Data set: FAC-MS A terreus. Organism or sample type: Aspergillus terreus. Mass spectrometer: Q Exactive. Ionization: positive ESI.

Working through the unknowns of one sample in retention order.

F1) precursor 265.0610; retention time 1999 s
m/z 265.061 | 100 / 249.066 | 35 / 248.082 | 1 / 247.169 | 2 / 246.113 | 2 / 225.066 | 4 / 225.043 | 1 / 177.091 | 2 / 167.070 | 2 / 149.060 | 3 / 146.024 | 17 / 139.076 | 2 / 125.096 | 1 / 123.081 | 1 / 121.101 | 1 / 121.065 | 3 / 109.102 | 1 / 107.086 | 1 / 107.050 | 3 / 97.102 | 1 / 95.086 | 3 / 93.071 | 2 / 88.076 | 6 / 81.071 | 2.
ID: Small ions: 121.065 C8H9O+, 107.050 C7H7O+, 88.076 C4H10NO+. No formula scored well. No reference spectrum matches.

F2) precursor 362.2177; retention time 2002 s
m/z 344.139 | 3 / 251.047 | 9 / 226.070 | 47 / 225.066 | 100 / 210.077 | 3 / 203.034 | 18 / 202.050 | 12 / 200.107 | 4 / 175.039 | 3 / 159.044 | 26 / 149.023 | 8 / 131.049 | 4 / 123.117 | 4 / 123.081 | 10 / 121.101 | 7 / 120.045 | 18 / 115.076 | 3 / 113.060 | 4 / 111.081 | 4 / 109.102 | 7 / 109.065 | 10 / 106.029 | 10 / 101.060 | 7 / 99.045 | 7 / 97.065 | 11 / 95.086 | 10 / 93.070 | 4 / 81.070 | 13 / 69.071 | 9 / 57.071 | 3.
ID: Small ions: 123.081 C8H11O+, 121.101 C9H13+, 109.102 C8H13+, 109.065 C7H9O+, 101.060 C5H9O2+, 99.045 C5H7O2+, 97.065 C6H9O+, 95.086 C7H11+, 81.070 C6H9+. No formula scored well. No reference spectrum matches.

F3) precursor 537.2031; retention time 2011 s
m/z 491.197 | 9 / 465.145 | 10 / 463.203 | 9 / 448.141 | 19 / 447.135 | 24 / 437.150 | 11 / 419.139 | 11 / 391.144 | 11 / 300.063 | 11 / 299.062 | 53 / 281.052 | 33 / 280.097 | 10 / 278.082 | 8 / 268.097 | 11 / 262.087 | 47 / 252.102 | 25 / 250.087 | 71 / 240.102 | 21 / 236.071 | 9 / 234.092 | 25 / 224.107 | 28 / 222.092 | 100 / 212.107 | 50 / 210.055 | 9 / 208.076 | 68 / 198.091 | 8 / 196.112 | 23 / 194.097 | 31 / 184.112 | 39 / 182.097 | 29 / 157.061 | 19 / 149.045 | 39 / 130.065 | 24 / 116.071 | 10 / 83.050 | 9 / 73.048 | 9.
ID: Small ions: 157.061 C6H9N2O3+, 149.045 C5H9O5+, 130.065 C9H8N+, 116.071 C5H10NO2+. Often a marker: 130.065 (indole methylene); isomers are possible. No formula scored well. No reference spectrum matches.

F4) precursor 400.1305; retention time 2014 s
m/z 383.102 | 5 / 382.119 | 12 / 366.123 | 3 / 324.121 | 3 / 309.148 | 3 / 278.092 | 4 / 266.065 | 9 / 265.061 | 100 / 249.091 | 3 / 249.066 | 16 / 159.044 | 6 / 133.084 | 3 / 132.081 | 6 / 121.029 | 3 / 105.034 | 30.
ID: Small ions: 132.081 C9H10N+. No formula scored well. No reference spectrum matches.

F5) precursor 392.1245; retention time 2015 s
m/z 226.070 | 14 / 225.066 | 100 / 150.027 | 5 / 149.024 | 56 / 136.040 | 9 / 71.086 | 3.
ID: No formula scored well. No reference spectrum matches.

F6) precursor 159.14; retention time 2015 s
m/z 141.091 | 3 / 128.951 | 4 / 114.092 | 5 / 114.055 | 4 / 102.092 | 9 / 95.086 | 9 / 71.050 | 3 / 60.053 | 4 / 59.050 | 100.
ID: No formula scored well. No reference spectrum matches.

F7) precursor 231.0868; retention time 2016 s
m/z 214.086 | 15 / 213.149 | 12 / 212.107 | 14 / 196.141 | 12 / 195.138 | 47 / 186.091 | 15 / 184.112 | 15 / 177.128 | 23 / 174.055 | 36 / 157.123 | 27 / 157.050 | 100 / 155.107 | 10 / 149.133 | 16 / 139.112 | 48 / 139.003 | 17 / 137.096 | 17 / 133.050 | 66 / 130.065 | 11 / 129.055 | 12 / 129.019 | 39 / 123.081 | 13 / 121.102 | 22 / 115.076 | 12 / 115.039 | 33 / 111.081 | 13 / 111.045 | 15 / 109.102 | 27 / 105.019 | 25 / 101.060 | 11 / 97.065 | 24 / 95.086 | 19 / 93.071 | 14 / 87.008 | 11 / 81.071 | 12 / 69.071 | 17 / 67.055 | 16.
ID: Small ions: 157.050 C7H9O4+, 155.107 C9H15O2+, 133.050 C5H9O4+, 130.065 C9H8N+, 129.055 C6H9O3+, 129.019 C5H5O4+, 123.081 C8H11O+, 115.076 C6H11O2+, 115.039 C5H7O3+, 111.081 C7H11O+, 111.045 C6H7O2+, 105.019 C3H5O4+, 101.060 C5H9O2+, 95.086 C7H11+. No formula scored well. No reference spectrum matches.

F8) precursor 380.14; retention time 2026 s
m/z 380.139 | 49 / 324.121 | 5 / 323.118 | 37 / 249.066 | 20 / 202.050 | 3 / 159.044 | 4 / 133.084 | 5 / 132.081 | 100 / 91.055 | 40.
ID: Small ions: 132.081 C9H10N+, 91.055 C7H7+. Often a marker: 91.055 (benzyl or tropylium); isomers are possible. No formula scored well. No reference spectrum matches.
